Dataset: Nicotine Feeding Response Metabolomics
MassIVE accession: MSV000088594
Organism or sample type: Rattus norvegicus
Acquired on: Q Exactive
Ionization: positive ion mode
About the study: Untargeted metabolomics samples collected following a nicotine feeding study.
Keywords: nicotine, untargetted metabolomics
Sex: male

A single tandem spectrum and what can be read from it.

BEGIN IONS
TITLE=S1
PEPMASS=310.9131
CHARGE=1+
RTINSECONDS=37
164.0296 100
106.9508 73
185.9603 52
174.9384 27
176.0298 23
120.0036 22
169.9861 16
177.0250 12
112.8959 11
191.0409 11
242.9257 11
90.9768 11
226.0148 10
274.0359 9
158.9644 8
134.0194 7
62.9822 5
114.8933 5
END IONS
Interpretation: Reads as inorganic or metal-containing ion. A better scan would help confirm this.
